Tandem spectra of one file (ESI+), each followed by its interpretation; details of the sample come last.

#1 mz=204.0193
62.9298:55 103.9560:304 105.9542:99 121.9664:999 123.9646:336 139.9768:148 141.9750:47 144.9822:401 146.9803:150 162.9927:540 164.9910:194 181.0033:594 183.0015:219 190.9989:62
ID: Likely metal adduct ion. tR 493 s.

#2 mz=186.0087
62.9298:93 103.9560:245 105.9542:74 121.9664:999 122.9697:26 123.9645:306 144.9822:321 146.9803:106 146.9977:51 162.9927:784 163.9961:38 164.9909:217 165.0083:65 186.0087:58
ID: Likely inorganic or metal-containing ion. tR 493 s.

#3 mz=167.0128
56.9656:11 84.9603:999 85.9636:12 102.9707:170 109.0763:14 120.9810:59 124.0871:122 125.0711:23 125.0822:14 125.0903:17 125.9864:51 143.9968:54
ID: Probably not a sample metabolite as such: calcium adduct ion, CaC5H7N2O2+. tR 495 s.

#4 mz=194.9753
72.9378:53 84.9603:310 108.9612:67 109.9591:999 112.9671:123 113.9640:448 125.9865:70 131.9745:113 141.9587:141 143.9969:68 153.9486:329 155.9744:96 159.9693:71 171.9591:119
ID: Likely inorganic or metal-containing ion. tR 498 s.

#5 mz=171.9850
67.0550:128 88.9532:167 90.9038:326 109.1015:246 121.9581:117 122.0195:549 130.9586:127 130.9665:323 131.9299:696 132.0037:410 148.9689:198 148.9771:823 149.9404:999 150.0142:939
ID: Likely inorganic or metal-containing ion. tR 501 s.

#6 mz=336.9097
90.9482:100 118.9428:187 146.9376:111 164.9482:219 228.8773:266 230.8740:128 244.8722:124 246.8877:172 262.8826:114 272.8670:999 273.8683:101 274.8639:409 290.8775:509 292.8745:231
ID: Likely inorganic or metal-containing ion. tR 501 s.

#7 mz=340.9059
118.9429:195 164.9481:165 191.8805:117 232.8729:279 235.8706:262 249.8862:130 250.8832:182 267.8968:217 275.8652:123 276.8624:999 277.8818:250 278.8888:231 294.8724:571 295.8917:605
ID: Likely inorganic or metal-containing ion. tR 502 s.

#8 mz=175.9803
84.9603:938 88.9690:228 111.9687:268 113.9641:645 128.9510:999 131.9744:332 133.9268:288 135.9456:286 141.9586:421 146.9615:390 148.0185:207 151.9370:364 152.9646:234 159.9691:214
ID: Likely inorganic or metal-containing ion. tR 502 s.

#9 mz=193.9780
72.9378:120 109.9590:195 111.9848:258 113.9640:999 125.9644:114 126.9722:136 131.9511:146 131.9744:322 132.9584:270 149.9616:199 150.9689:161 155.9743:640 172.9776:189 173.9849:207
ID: Tentative composition C6H3FNNaO2P+. tR 503 s.

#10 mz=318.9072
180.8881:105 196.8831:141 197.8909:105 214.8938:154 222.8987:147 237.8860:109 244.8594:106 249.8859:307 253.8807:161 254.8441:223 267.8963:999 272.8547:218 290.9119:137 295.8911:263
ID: Likely inorganic or metal-containing ion. tR 510 s.

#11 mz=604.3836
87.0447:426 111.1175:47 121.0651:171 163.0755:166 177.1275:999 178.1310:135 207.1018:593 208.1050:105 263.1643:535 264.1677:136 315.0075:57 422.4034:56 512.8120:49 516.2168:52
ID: Likely Cc1cc(CCC(=O)OCCOCCOCCOC(=O)CCc2cc(C)c(O)c(C(C)(C)C)c2)cc(C(C)(C)C)c1O (C34H50O8, [M+NH4]+). tR 513 s.
Structure candidates for C34H50O8 [M+NH4]+, most likely first: Cc1cc(CCC(=O)OCCOCCOCCOC(=O)CCc2cc(C)c(O)c(C(C)(C)C)c2)cc(C(C)(C)C)c1O (0.85); none of these (0.15)
Peaks: 263.1643 = C16H23O3+ (*CCOC(=O)CCc1cc(C)c(O)c(C(C)(C)C)c1); 207.1018 = C12H15O3+; 177.1275 = C12H17O+ (*Cc1cc(C)c(O)c(C(C)(C)C)c1); 163.0755 = C10H11O2+; 121.0651 = C8H9O+; 111.1175 = C8H15+; 87.0447 = C4H7O2+

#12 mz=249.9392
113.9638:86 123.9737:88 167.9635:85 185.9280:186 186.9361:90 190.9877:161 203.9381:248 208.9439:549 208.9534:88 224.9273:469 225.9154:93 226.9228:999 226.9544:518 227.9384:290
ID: Likely inorganic or metal-containing ion. tR 516 s.

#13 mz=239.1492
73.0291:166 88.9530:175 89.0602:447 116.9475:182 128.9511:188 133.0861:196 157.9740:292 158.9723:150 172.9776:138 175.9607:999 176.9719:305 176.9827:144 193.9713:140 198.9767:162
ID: Tentative composition C10H23O6+. This spectrum alone may not be enough to confirm it. Much of the strong signal is not assigned to this ion. tR 522 s.

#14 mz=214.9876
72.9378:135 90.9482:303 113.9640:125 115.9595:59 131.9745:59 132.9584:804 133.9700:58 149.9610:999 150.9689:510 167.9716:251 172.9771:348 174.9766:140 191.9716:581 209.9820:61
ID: Likely inorganic or metal-containing ion. tR 527 s.

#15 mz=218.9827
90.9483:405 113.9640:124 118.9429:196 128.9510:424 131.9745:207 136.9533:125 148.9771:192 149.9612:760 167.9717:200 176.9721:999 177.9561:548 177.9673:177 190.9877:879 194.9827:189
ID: Likely inorganic or metal-containing ion. tR 531 s.

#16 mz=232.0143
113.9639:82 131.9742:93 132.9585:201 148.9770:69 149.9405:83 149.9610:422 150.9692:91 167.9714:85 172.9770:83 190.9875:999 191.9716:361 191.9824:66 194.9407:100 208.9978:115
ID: Likely inorganic or metal-containing ion. tR 541 s.

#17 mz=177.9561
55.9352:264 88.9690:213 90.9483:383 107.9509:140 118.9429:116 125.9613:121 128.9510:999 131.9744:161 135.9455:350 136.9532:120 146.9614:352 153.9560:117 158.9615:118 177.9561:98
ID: Likely inorganic or metal-containing ion. tR 542 s.

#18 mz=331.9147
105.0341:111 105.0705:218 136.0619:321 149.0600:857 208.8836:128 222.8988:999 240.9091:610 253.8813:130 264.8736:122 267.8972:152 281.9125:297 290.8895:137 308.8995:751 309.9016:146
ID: Likely inorganic or metal-containing ion. tR 543 s.

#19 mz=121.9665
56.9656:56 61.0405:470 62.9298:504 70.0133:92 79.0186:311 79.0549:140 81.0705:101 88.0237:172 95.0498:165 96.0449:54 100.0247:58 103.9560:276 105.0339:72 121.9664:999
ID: Precursor loses H2O to 103.9560. tR 550 s.

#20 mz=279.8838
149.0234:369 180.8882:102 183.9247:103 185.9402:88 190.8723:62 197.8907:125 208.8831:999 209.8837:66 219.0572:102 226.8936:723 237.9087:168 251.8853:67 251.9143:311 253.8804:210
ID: Likely inorganic or metal-containing ion. tR 551 s.

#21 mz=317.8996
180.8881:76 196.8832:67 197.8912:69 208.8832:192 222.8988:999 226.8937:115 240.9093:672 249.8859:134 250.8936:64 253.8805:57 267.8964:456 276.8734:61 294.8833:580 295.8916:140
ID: Likely inorganic or metal-containing ion. tR 559 s.

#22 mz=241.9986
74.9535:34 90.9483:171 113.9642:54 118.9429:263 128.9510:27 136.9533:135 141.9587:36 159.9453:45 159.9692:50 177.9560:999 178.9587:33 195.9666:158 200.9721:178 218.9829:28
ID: Likely inorganic or metal-containing ion. tR 560 s.

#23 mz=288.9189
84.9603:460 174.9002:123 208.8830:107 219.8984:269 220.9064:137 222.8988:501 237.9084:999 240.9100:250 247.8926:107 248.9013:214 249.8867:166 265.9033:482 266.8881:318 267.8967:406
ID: Likely inorganic or metal-containing ion. tR 563 s.

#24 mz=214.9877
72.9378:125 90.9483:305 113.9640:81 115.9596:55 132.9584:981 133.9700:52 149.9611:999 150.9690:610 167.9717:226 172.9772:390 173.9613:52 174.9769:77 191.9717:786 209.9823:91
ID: Likely inorganic or metal-containing ion. tR 569 s.

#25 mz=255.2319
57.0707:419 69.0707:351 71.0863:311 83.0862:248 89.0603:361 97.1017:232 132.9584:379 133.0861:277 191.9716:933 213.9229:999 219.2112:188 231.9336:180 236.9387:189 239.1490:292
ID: The ion is C16H31O2+. Much of the strong signal is not assigned to this ion. tR 573 s.

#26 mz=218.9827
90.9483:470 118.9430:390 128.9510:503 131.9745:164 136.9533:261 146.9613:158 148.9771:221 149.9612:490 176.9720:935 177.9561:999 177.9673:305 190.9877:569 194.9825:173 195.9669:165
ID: Likely inorganic or metal-containing ion. tR 585 s.

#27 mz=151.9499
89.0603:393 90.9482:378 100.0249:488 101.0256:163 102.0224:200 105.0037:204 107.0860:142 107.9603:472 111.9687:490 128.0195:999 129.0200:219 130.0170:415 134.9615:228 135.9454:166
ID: Precursor loses CO2 to 107.9603. tR 586 s.

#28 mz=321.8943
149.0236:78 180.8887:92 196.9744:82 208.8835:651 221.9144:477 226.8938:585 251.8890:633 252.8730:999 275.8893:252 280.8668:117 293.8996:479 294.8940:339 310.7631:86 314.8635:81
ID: Likely inorganic or metal-containing ion. tR 587 s.

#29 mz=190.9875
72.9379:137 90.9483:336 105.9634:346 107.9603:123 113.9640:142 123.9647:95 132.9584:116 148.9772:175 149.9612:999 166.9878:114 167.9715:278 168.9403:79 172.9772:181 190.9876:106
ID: Likely inorganic or metal-containing ion. tR 589 s.

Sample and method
Instrument: Q Exactive
Study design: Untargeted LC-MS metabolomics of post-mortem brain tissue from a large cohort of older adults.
This injection: run type: blank
Project: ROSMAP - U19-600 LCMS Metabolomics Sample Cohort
Tags: brain
